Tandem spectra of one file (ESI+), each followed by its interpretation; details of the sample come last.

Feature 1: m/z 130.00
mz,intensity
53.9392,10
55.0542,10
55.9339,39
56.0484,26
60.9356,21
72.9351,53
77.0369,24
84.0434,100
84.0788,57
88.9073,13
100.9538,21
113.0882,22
Reads as inorganic or metal-containing ion. A better scan would help confirm this. Confidence 0.78. Eluted at 2.7 min.

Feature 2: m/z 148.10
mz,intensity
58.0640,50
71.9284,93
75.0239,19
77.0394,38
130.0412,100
Reads as inorganic or metal-containing ion. A better scan would help confirm this. Confidence 0.77. Eluted at 2.7 min.

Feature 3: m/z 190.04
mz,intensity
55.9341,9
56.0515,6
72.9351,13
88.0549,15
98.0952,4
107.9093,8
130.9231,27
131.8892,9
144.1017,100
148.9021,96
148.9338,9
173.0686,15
Reads as inorganic or metal-containing ion. A better scan would help confirm this. Confidence 0.78. Eluted at 2.7 min.

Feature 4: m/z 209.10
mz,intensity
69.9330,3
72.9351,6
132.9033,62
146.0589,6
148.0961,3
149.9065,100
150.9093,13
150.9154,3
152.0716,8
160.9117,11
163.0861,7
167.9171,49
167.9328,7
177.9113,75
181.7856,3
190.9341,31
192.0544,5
Reads as inorganic or metal-containing ion. Confidence 0.80. Eluted at 2.7 min.

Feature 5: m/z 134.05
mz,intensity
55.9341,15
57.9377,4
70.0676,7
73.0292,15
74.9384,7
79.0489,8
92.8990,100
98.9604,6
Reads as inorganic or metal-containing ion. Confidence 0.80. Eluted at 2.7 min.

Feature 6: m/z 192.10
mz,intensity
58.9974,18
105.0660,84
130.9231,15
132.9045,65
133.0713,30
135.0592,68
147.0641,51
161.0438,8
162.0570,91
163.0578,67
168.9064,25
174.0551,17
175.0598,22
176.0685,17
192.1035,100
Reads as inorganic or metal-containing ion. A better scan would help confirm this. Confidence 0.78. The spectrum may be mixed. Eluted at 2.7 min.

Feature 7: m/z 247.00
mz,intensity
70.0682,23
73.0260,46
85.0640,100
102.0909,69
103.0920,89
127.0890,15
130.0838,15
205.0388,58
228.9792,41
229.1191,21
Reads as inorganic or metal-containing ion. A better scan would help confirm this. Confidence 0.78. Eluted at 2.7 min.

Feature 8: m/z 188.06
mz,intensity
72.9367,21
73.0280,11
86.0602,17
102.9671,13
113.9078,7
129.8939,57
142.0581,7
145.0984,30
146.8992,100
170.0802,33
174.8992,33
Reads as inorganic or metal-containing ion. Confidence 0.80. The spectrum may be mixed. Eluted at 2.7 min.

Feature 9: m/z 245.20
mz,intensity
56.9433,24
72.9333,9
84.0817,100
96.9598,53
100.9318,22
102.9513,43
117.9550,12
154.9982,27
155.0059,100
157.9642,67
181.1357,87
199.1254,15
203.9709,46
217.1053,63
Reads as inorganic or metal-containing ion. A better scan would help confirm this. Confidence 0.78. Eluted at 2.7 min.

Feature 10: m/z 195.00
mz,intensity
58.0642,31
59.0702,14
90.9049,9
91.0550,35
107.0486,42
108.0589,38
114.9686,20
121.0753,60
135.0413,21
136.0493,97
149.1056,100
Reads as inorganic or metal-containing ion. A better scan would help confirm this. Confidence 0.78. Eluted at 2.7 min.

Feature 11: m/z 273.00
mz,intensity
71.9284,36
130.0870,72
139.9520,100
Reads as inorganic or metal-containing ion. A better scan would help confirm this. Confidence 0.78. Eluted at 2.7 min.

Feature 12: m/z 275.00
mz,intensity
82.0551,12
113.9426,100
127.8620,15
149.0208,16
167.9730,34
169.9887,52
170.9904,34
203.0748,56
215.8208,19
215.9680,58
Reads as inorganic or metal-containing ion. A better scan would help confirm this. Confidence 0.78. Eluted at 2.7 min.

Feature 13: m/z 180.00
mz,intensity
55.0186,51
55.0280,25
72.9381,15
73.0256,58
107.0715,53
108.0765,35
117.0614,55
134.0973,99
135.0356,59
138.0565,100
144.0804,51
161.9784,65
Reads as inorganic or metal-containing ion. A better scan would help confirm this. Confidence 0.78. Eluted at 2.7 min.

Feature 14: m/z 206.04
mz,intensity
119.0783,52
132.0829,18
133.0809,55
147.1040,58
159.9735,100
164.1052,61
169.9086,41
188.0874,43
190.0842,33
Reads as inorganic or metal-containing ion. A better scan would help confirm this. Confidence 0.78. Eluted at 2.7 min.

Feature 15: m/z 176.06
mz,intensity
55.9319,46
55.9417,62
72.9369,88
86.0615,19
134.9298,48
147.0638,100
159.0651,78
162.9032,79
Reads as inorganic or metal-containing ion. A better scan would help confirm this. Confidence 0.78. Eluted at 2.7 min.

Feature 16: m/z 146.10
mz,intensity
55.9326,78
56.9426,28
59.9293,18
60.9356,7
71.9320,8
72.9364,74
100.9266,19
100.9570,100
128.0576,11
Reads as inorganic or metal-containing ion. Confidence 0.80. Eluted at 2.7 min.

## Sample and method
Organism or sample type: Mus musculus
MS platform: ABI Sciex 5600 TripleTOF
Run details: genotype: Ahr knockout (Ahr-/-); material: serum; treatment: none (chow diet); chromatography: Reversed phase; ACQUITY UPLC BEH C18 (100 x 2.1mm,1.7um)
Dataset: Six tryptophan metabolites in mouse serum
